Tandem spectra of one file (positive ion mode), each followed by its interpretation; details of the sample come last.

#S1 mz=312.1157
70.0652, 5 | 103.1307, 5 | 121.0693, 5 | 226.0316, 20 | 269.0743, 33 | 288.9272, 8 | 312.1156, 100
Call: Tentatively 6-piperazin-1-ylbenzo[b][1,4]benzothiazepin-2-ol, Oc1ccc2c(c1)Sc1ccccc1C(N1CCNCC1)=N2 (C17H17N3OS, [M+H]+). A better scan would help confirm this. Eluted at 1.1 min.
Peaks: 312.1156 = C17H18N3OS+ precursor; 269.0743 = C15H13N2OS+ (loss of C2H5N); 226.0316 = C13H8NOS+ (loss of C4H10N2); 70.0652 = C4H8N+
Structure candidates for C17H17N3OS [M+H]+, most likely first: 6-piperazin-1-ylbenzo[b][1,4]benzothiazepin-2-ol, Oc1ccc2c(c1)Sc1ccccc1C(N1CCNCC1)=N2: 55%; 6-piperazin-1-ylbenzo[b][1,4]benzothiazepin-9-ol, Oc1ccc2c(c1)Sc1ccccc1N=C2N1CCNCC1: 4%; something else: 41%

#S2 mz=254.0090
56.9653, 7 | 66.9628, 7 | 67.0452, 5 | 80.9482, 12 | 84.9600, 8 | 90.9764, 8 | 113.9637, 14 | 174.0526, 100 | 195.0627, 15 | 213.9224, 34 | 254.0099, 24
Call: [M+Na]+ of C8H9NO5S, probably Paracetamol sulfate, CC(=O)Nc1ccc(OS(=O)(=O)O)cc1. This ion alone may not settle the call. Eluted at 0.5 min.
Peaks: 254.0099 = C8H9NNaO5S+ precursor; 174.0526 = C8H9NNaO2+ (loss of SO3); 113.9637 = C3NO2S+

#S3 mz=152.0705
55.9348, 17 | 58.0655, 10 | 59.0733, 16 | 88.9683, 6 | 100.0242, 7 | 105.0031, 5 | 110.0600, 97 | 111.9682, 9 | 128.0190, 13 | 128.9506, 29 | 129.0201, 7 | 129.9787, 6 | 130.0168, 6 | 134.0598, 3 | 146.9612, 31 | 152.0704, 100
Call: Tentatively Acetaminophen, CC(=O)Nc1ccc(O)cc1 (C8H9NO2, [M+H]+). Eluted at 0.9 min.

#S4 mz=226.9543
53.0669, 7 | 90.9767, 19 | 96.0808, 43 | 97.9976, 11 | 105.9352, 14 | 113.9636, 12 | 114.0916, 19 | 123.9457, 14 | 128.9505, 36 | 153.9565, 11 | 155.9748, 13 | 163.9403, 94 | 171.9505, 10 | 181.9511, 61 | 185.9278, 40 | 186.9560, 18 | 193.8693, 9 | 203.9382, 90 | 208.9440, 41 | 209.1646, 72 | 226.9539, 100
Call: Likely inorganic or metal-containing ion. Eluted at 1.4 min.

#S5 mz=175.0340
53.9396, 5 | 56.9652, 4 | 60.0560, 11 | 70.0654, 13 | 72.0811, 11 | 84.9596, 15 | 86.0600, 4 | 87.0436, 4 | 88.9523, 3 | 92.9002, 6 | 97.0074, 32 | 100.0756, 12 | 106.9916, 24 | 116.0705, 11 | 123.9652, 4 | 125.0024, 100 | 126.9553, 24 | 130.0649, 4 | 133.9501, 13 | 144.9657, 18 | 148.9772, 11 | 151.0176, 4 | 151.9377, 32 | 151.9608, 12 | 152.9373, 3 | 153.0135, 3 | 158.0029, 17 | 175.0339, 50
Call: No annotation. Eluted at 0.9 min.

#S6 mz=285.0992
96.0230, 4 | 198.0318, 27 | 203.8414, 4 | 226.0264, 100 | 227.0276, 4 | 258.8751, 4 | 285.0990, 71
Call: Ion formula probably C13H18ClN2O3+. A better scan would help confirm this. Eluted at 1.1 min.
Peaks: 285.0990 = C13H18ClN2O3+ precursor; 226.0264 = C10H9ClNO3+ (loss of C3H9N); 198.0318 = C9H9ClNO2+ (loss of C4H9NO)
Structure candidates for C13H17ClN2O3 [M+H]+, most likely first: CC(C)NC(C(N)=O)c1cc(Cl)c2c(c1)OCCO2: 14%; something else: 86%

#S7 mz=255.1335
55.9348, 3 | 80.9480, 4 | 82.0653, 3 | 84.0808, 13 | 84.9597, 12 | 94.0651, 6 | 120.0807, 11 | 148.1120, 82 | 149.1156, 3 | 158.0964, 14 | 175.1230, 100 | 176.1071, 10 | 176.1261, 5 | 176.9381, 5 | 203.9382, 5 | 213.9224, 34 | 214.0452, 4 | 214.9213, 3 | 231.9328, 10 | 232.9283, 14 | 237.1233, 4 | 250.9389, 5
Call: Tentatively pyrraline, NC(CCCCn1c(C=O)ccc1CO)C(=O)O (C12H18N2O4, [M+H]+). Eluted at 0.6 min.
Peaks: 176.1071 = C11H14NO+ (loss of CH5NO3); 175.1230 = C11H15N2+ (loss of CH4O4); 158.0964 = C11H12N+ (loss of CH7NO4); 148.1120 = C10H14N+; 120.0807 = C8H10N+; 94.0651 = C6H8N+; 84.0808 = C5H10N+
Structure candidates for C12H18N2O4 [M+H]+, most likely first: pyrraline, NC(CCCCn1c(C=O)ccc1CO)C(=O)O: 67%; something else: 33%

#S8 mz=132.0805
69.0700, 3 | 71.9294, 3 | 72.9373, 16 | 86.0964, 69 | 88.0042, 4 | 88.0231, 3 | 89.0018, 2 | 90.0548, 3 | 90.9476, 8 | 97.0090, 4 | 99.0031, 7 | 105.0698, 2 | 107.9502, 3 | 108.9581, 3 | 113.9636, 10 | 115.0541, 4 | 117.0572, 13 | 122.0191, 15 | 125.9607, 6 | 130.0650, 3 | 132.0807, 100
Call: Ion formula probably C9H10N+. Eluted at 0.7 min.

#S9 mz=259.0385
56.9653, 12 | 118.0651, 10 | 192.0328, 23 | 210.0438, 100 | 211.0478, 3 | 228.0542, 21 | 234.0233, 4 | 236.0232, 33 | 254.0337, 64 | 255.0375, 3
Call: Likely metal adduct ion. Eluted at 1.3 min.

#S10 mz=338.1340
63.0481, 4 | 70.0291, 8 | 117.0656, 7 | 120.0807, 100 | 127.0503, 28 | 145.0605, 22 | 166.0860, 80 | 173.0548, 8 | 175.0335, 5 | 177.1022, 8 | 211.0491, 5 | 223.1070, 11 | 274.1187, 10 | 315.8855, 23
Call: Tentatively Asp-Gly-Phe, NC(CC(=O)O)C(=O)NCC(=O)NC(Cc1ccccc1)C(=O)O or a related isomer (C15H19N3O6, [M+H]+). Eluted at 1.0 min.
Peaks: 274.1187 = C14H16N3O3+ (loss of CH2O2 + H2O); 223.1070 = C11H15N2O3+; 177.1022 = C10H13N2O+; 173.0548 = C6H9N2O4+; 166.0860 = C9H12NO2+; 145.0605 = C5H9N2O3+; 127.0503 = C5H7N2O2+; 120.0807 = C8H10N+; 117.0656 = C4H9N2O2+; 70.0291 = C3H4NO+
Structure candidates for C15H19N3O6 [M+H]+, most likely first: Asp-Gly-Phe, NC(CC(=O)O)C(=O)NCC(=O)NC(Cc1ccccc1)C(=O)O: 62%; something else: 38%

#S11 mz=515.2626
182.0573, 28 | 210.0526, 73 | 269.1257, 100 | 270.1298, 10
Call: Ion formula probably C28H36N4NaO4+. Eluted at 1.1 min.
Peaks: 269.1257 = C14H18N2NaO2+; 210.0526 = C11H9NNaO2+; 182.0573 = C10H9NNaO+

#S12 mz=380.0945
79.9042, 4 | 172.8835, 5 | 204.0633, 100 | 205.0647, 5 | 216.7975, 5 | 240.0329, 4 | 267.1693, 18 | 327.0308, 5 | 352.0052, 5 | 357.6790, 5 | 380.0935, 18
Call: Losses from the precursor: C6H8O6 to 204.0633. Candidate ion formulas, none certain: C15H19NNaO9+ (score 0.23, explains 46%). Eluted at 0.5 min.

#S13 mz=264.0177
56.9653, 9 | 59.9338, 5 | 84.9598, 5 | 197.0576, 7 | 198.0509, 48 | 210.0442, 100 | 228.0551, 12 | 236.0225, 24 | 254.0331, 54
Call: Likely calcium adduct ion: CaC10H10NO5+. A better scan would help confirm this. Eluted at 1.3 min.

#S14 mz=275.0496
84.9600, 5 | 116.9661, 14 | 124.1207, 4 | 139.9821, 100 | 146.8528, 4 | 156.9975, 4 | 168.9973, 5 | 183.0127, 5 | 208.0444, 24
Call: Candidate ion formulas, none certain: C9H11N2O8+ (score 0.14, explains 68%). Eluted at 1.1 min.

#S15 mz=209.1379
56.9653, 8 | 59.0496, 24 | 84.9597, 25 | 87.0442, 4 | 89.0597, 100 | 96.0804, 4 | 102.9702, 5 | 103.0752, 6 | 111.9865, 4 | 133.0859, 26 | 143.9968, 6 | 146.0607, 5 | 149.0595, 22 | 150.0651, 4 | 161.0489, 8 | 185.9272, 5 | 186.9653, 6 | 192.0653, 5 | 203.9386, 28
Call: Ion C9H21O5+, likely [M+H]+ of C9H20O5; structure open. A better scan would help confirm this. Eluted at 0.9 min.
Peaks: 133.0859 = C6H13O3+ (loss of C3H8O2); 103.0752 = C5H11O2+; 89.0597 = C4H9O2+; 87.0442 = C4H7O2+; 59.0496 = C3H7O+
Structure candidates for C9H20O5 [M+H]+, most likely first: 2-[2-[2-(2-hydroxyethoxy)ethoxy]ethoxy]propan-1-ol, CC(CO)OCCOCCOCCO (in silico): 14%; COCCOCCOCCOCCO: 6%; something else: 80%

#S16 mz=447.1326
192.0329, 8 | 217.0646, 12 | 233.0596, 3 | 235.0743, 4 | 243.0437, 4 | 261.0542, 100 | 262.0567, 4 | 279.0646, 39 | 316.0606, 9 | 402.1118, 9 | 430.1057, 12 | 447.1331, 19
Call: Losses from the precursor: NH3 to 430.1057. Candidate ion formulas, none certain: C20H23N4O6S+ (score 0.89, explains 94%). If C20H23N4O6S+: fragments: 430.1057 C20H20N3O6S+, 402.1118 C19H20N3O5S+, 192.0329 C6H10NO4S+. Eluted at 0.7 min.

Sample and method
Sample origin: Homo sapiens
Acquired on: Q Exactive
Study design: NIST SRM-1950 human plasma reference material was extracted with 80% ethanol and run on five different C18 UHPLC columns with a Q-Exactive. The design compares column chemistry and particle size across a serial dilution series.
Extract: 80% ethanol
Material: serum (NIST SRM 1950)
Method: Kinetex 1.3 um C18
Dose: dilution factor 1
Title: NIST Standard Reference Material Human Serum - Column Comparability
